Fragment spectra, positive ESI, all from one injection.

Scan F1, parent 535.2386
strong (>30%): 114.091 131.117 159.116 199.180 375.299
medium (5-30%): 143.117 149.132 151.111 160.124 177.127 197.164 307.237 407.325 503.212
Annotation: Best ion formula, uncertain: C24H39O13+. This ion alone may not settle the call. Much of the strong signal is not assigned to this ion. It comes off at 418 s.

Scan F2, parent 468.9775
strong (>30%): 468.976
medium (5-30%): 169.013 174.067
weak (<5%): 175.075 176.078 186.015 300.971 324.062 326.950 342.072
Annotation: Formula candidates: C15H11NaO14P+ 0.41. It comes off at 422 s.

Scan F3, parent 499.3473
strong (>30%): 85.101 [C6H13+] 89.059 [C4H9O2+] 133.086 [C6H13O3+] 295.114
medium (5-30%): 115.075 [C6H11O2+] 195.062 227.089 309.131 313.125 327.142 381.150 395.169 413.176 481.310
Annotation: Likely formula C24H50O10 ([M+H]+, ion C24H51O10+). (p = 0.77). It comes off at 446 s.
Ranked candidates for C24H50O10 [M+H]+: 0.15 CCCCCCOCCOCCOCCOCCOCCOCCOCCOCCOCCO | 0.85 not listed

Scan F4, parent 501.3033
strong (>30%): 501.304 [C24H46NaO9+ (precursor)]
weak (<5%): 95.050 [C6H7O+] 105.070 [C8H9+] 121.101 [C9H13+] 135.080 [C9H11O+] 149.096 [C10H13O+] 161.096 [C11H13O+] 171.117 [C13H15+] 173.133 [C13H17+] 185.095 [C13H13O+] 215.107 373.197 457.213 483.235
Annotation: Best ion formula, uncertain: C24H46NaO9+. This ion alone may not settle the call. (p = 0.57). It comes off at 447 s.

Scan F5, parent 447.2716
strong (>30%): 235.130 [C12H20NaO3+] 387.177
medium (5-30%): 119.086 [C9H11+] 149.096 [C10H13O+] 157.133 161.096 [C11H13O+] 273.159 304.127 [C15H21NaO5+•] 309.149 383.222 411.213 415.171 429.185 429.227
Annotation: Best ion formula, uncertain: C24H40NaO6+. (p = 0.65). It comes off at 452 s.

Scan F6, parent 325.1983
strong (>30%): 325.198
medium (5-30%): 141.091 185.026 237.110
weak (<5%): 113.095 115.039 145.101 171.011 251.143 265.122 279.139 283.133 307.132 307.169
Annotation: Fragments with one fitting formula: 145.101 C11H13+, 141.091 C8H13O2+, 115.039 C5H7O3+, 113.095 C7H13O+. It comes off at 454 s.

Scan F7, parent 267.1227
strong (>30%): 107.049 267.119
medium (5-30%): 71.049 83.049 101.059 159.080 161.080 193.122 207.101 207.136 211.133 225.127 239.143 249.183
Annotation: Mass differences fit C2H2O3 to 193.122. Formula candidates: C14H19O5+ 0.67. The first would be C14H18O5 as [M+H]+. Assuming C14H19O5+: fragments: 211.133 C12H19O3+, 207.101 C12H15O3+, 193.122 C12H17O2+, 161.080 C7H13O4+, 159.080 C11H11O+, 107.049 C7H7O+, 101.059 C5H9O2+, 83.049 C5H7O+, 71.049 C4H7O+. It comes off at 495 s.

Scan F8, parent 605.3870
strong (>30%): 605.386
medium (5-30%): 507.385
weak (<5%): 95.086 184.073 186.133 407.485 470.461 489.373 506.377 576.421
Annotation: Ion formula C29H58NaO11+; adduct and structure open. This ion alone may not settle the call. It comes off at 535 s.

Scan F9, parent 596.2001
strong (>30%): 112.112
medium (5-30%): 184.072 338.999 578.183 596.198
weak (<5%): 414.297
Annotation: Fragments with one fitting formula: 112.112 C7H14N+. Formula candidates: C31H31N3NaO8+ 0.22. It comes off at 537 s.

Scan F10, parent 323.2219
strong (>30%): 239.127 [C13H19O4+ (C6H12 lost)]
medium (5-30%): 57.070 [C4H9+] 207.101 [C12H15O3+] 221.117 [C13H17O3+] 267.158 [C15H23O4+ (C4H8 lost)]
Annotation: Likely formula C19H30O4 ([M+H]+, ion C19H31O4+). (p = 0.84). It comes off at 579 s.

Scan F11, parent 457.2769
strong (>30%): 457.276 [C22H42NaO8+ (precursor)]
medium (5-30%): 275.110 [C10H20NaO7+]
weak (<5%): 231.084 [C8H16NaO6+] 276.113 399.271 [C20H40NaO6+ (C2H2O2 lost)]
Annotation: Likely CCCCCCCCCCCC(=O)OCCOCCOCCOCCOCC(=O)O or a close isomer (C22H42O8, [M+Na]+). Class: Carboxylic acids and derivatives. (p = 0.70). It comes off at 585 s.
Ranked candidates for C22H42O8 [M+Na]+: 0.70 CCCCCCCCCCCC(=O)OCCOCCOCCOCCOCC(=O)O | 0.30 not listed

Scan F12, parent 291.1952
strong (>30%): 249.185 [C16H25O2+ (C2H2O lost)] 291.195 [C18H27O3+ (precursor)]
medium (5-30%): 250.188
Annotation: Likely formula C18H26O3 ([M+H]+, ion C18H27O3+). A better scan would help confirm this. (p = 0.74). It comes off at 607 s.

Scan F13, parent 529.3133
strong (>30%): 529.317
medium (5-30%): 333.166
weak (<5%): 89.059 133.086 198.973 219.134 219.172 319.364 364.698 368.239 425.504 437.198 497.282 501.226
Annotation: Fragments with one fitting formula: 133.086 C6H13O3+, 89.059 C4H9O2+. It comes off at 621 s.

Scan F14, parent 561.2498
strong (>30%): 561.248 [C34H33N4O4+ (precursor)]
medium (5-30%): 533.253 [C33H33N4O3+ (CO lost)] 534.257
weak (<5%): 501.230 502.237 503.247 505.207 515.245 518.228 529.223 [C33H29N4O3+ (CH4O lost)] 530.229 [C33H30N4O3+•] 531.235 546.223 [C33H30N4O4+•] 547.221
Annotation: Best ion formula, uncertain: C34H33N4O4+. (p = 0.70). It comes off at 656 s.

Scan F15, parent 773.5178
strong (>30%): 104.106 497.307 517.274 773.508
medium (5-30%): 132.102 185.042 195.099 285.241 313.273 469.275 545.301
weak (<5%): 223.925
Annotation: Best ion formula, uncertain: C37H77N2O12S+. This ion alone may not settle the call. It comes off at 723 s.

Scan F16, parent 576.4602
strong (>30%): 576.459 [C33H63NNaO5+ (precursor)]
medium (5-30%): 348.250 [C19H35NNaO3+]
weak (<5%): 334.237 349.254
Annotation: Likely formula C33H63NO5 ([M+Na]+, ion C33H63NNaO5+). (p = 0.99). It comes off at 811 s.
Ranked candidates for C33H63NO5 [M+Na]+: 0.19 CC(C)CCCCCCCCCCCC(CC(=O)NCC(=O)O)OC(=O)CCCCCCCCCCC(C)C | 0.09 2-(9-tetradecanoyloxyheptadecanoylamino)acetic acid, CCCCCCCCCCCCCC(=O)OC(CCCCCCCC)CCCCCCCC(=O)NCC(=O)O | 0.04 CCCCCCCCCCCCCC(=O)OC(CCCCCCCCCCCC(C)C)CC(=O)NCC(=O)O | 0.68 not listed

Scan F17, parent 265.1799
strong (>30%): 265.179 [C16H25O3+ (precursor)]
medium (5-30%): 209.117 [C12H17O3+ (C4H8 lost)] 247.132
weak (<5%): 149.095 [C10H13O+] 177.089 191.106 [C12H15O2+ (C4H10O lost)] 201.127 [C14H17O+ (C2H8O2 lost)] 205.084 219.101 219.137 [C14H19O2+ (C2H6O lost)] 233.115 247.096 247.168 [C16H23O2+ (H2O lost)] 255.296
Annotation: Likely formula C16H24O3 ([M+H]+, ion C16H25O3+). (p = 0.71). It comes off at 882 s.

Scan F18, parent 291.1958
strong (>30%): 249.184 [C16H25O2+ (C2H2O lost)] 291.194 [C18H27O3+ (precursor)]
medium (5-30%): 273.148
weak (<5%): 231.137 [C15H19O2+ (C3H8O lost)] 245.153 [C16H21O2+ (C2H6O lost)]
Annotation: Best ion formula, uncertain: C18H27O3+. A better scan would help confirm this. (p = 0.84). It comes off at 908 s.

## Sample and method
Source given for the study: environmental samples
MS platform: LTQ Orbitrap Elite
Preparation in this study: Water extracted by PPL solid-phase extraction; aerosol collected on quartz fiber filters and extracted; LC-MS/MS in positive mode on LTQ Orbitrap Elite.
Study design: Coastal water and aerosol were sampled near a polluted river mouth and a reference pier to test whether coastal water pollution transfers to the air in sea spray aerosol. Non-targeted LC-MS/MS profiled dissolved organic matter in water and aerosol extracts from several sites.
This injection: latitude and longitude as deposited: 32.58 N, 117.13 W; site: Imperial Beach; extract: PPL solid-phase extraction; material: seawater or river water; method: LC-MS/MS positive mode, LTQ Orbitrap Elite; setting: surf zone
Title: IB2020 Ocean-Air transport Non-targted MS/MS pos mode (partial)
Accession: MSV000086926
